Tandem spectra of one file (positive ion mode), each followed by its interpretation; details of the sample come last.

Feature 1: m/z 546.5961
strong (>30%): 546.5965 [precursor] 298.3453 [C20H44N+]
medium (5-30%): 296.3294 [C20H42N+] 141.1274
weak (<5%): 294.3110 461.6840 204.9312 217.0649 259.2268 422.4688 [C29H60N+] 228.1158 510.8024 517.3889 456.8868 544.9860 299.3455 326.7346 506.5643 [C35H72N+ (loss of C3H4)] 344.8765 541.7994 544.0840 464.5673 119.0975 302.7990
-> Best ion formula, uncertain: C38H76N+. It comes off at 7.9 min.
Candidates for C38H76N [M]+, with the chance of each: 0.27 dimethyl-bis[(Z)-octadec-9-enyl]azanium, CCCCCCCCC=CCCCCCCCC[N+](C)(C)CCCCCCCCC=CCCCCCCCC; 0.10 dimethyl-bis(octadec-1-enyl)azanium, CCCCCCCCCCCCCCCCC=C[N+](C)(C)C=CCCCCCCCCCCCCCCCC; 0.63 other

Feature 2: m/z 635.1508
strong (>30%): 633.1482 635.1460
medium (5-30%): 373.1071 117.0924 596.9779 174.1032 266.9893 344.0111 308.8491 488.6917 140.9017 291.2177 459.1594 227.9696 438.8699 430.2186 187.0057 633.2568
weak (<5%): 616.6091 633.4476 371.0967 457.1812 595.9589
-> Best ion formula, uncertain: C27H30NaO16+. The selected precursor is its M+2 isotope peak. It comes off at 8.2 min.

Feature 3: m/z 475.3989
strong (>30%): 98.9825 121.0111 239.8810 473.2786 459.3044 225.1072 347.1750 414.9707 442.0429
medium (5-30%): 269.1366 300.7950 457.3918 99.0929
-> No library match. No formula scored well. Neutral losses: H2O to 457.3918. It comes off at 8.6 min.

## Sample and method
Acquired on: maXis
Run type: blank
Project: skin swabs
MassIVE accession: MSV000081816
